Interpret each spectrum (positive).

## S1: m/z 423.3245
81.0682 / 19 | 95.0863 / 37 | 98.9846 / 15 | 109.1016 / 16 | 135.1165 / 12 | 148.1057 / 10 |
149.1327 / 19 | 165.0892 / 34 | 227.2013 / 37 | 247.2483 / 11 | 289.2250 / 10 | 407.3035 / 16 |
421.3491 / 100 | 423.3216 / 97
By mass alone: 149.1327 C11H17+, 135.1165 C10H15+, 109.1016 C8H13+. RT 8.1 min.

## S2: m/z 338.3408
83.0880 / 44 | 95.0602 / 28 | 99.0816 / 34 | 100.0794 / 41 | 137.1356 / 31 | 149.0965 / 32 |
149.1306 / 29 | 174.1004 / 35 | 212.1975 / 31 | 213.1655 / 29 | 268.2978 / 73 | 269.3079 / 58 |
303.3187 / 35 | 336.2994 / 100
By mass alone: 95.0602 C5H7N2+. RT 8.1 min.

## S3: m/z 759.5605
117.0905 / 2 (C6H13O2+) | 170.1207 / 2 | 255.2310 / 5 (C16H31O2+) | 283.2633 / 20 (C18H35O2+) | 311.2944 / 4 (C20H39O2+) | 312.2992 / 2 |
367.3605 / 3 | 368.3601 / 3 | 369.3617 / 2 | 419.2286 / 1 | 455.4652 / 1 | 756.6039 / 1 |
757.5570 / 1 | 759.5600 / 100
Likely formula C40H80O11 ([M+Na]+, ion C40H80NaO11+). This ion alone may not settle the call. Estimated probability 0.81. RT 8.2 min.

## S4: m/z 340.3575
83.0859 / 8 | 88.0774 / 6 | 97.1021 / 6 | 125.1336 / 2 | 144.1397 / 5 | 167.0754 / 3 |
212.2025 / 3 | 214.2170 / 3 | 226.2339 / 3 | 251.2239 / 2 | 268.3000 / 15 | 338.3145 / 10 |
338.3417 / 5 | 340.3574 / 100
Likely formula C22H45NO ([M+H]+, ion C22H46NO+). RT 8.3 min.

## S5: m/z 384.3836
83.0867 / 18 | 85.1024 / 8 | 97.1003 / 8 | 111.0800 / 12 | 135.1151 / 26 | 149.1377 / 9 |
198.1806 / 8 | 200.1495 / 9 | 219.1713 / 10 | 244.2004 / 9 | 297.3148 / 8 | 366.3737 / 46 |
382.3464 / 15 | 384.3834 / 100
The ion is C24H50NO2+. RT 8.3 min.

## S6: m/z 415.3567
130.0789 / 4 | 135.0800 / 4 | 151.0755 / 100 (C9H11O2+) | 152.0761 / 8 | 162.0706 / 7 | 163.1117 / 5 (C11H15O+) |
173.0999 / 5 | 177.0912 / 38 (C11H13O2+) | 189.1283 / 5 (C13H17O+) | 191.1055 / 26 | 192.1120 / 4 | 205.1221 / 12 (C13H17O2+) |
413.3809 / 10 | 415.3566 / 15 (C28H47O2+ (precursor))
Tentative composition C28H47O2+. A better scan would help confirm this. Estimated probability 0.85. RT 8.3 min.
Ranked candidates for C28H46O2 [M+H]+: CC(=CCCC1(C)CCc2cc(O)c(C)c(C)c2O1)CCCC(C)CCCC(C)C, p=0.11; CC(C)=CCCC(C)CCCC(C)CCCC1(C)CCc2cc(O)c(C)c(C)c2O1, p=0.11; CC(=CCCC(C)CCCC1(C)CCc2cc(O)c(C)c(C)c2O1)CCCC(C)C, p=0.11; CC(=CCCC(C)CCCC1(C)CCc2c(C)c(O)cc(C)c2O1)CCCC(C)C, p=0.06; dehydro-gamma-tocopherol, Cc1c(O)cc2c(c1C)OC(C)(CCCC(C)CCCC(C)CCCC(C)C)C=C2, p=0.05; other, p=0.56

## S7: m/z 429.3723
81.0710 / 10 | 137.0950 / 14 | 149.0943 / 16 | 161.0595 / 11 (C10H9O2+) | 163.1095 / 24 | 165.0918 / 100 (C10H13O2+) |
167.0704 / 7 | 175.1122 / 8 (C12H15O+) | 177.0917 / 20 (C11H13O2+) | 191.1057 / 17 | 205.1217 / 20 (C13H17O2+) | 219.1368 / 9 |
247.1713 / 8 | 429.3723 / 99
The ion is C29H49O2+. A better scan would help confirm this. Estimated probability 0.96. RT 8.4 min.

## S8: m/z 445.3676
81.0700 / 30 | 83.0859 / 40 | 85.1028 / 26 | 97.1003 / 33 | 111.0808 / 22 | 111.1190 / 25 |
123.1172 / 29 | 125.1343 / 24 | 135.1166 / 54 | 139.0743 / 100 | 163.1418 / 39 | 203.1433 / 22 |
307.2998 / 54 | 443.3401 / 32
Tentative composition C29H49O3+. RT 8.4 min.

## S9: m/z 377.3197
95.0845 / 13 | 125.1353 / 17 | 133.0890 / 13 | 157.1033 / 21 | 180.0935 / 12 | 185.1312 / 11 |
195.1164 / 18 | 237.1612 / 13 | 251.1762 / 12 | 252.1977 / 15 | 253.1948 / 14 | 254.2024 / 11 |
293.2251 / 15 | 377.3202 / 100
The ion is C28H41+. A better scan would help confirm this. RT 8.4 min.

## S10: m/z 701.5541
89.0616 / 1 | 99.0806 / 1 (C6H11O+) | 108.0857 / 1 | 117.0905 / 6 (C6H13O2+) | 175.1331 / 1 (C9H19O3+) | 233.1728 / 1 |
283.2628 / 12 (C18H35O2+) | 284.2664 / 2 | 311.2951 / 10 (C20H39O2+) | 312.2980 / 2 | 697.6025 / 1 | 698.6050 / 2 |
699.5439 / 1 | 701.5544 / 100 (C38H78NaO9+ (precursor))
Tentative composition C38H78NaO9+. This ion alone may not settle the call. Estimated probability 0.73. RT 8.4 min.

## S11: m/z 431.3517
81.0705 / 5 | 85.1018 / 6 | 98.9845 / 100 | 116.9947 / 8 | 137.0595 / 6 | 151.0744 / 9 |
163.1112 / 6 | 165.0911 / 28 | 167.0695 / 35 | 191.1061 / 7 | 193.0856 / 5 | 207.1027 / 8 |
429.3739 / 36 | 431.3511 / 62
Tentative composition C28H47O3+. A better scan would help confirm this. RT 8.5 min.

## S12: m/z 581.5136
95.0856 / 24 (C7H11+) | 97.1008 / 28 (C7H13+) | 109.1017 / 17 (C8H13+) | 121.1031 / 24 | 123.1174 / 22 (C9H15+) | 183.1392 / 28 |
245.2267 / 18 (C18H29+) | 263.2364 / 62 (C18H31O+) | 265.2507 / 37 | 279.2319 / 100 (C18H31O2+) | 280.2333 / 19 | 297.2420 / 25 (C18H33O3+) |
545.4998 / 18 | 563.5248 / 17
Tentative composition C36H69O5+. Estimated probability 0.83. RT 8.5 min.

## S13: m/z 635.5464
85.1017 / 46 (C6H13+) | 89.0605 / 100 | 91.0668 / 11 | 99.1159 / 16 (C7H15+) | 101.0956 / 48 (C6H13O+) | 117.0902 / 32 (C6H13O2+) |
125.1338 / 13 | 133.0870 / 34 | 145.1219 / 43 (C8H17O2+) | 155.1794 / 20 (C11H23+) | 177.1100 / 23 | 189.1481 / 37 (C10H21O3+) |
311.2918 / 28 | 327.1929 / 10
Likely formula C36H74O8 ([M+H]+, ion C36H75O8+). Class: Organooxygen compounds. Estimated probability 0.75. RT 8.5 min.
Ranked candidates for C36H74O8 [M+H]+: CCCCCCCCCCCCCCCCCCOCCOCCOCCOCCOCCOCCOCCOCCCC, p=0.14; CCCCCCCCCCCCCCCCOCCOCCOCCOCCOCCOCCOCCOCCCCCC, p=0.12; CCCCCCCCCCCCCCCOCCOCCOCCOCCOCCOCCOCCOCCCCCCC, p=0.05; CCCCCCCCCCCCOCCOCCOCCOCCOCCOCCOCCOCCCCCCCCCC, p=0.04; other, p=0.65

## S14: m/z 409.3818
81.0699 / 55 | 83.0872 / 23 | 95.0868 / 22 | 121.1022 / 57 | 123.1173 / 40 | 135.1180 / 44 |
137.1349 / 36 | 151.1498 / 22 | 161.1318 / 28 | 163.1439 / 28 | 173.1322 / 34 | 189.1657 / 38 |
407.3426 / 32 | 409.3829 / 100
The ion is C30H49+. A better scan would help confirm this. RT 8.5 min.

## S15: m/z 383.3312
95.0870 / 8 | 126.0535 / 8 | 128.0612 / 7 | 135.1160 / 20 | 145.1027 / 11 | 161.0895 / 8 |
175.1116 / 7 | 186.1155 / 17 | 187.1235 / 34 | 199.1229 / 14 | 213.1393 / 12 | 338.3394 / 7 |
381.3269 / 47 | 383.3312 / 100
Tentative composition C27H43O+. A better scan would help confirm this. RT 8.6 min.

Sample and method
Organism: Homo sapiens
Mass spectrometer: maXis
Sample metadata: material: feces (swab extract); method: RP C18 LC-MS/MS positive, maXis qTOF; extract: 90% ethanol
Project: AMG 500 antibiotics 09222016
Tags: Fecal, American Gut, antibiotic
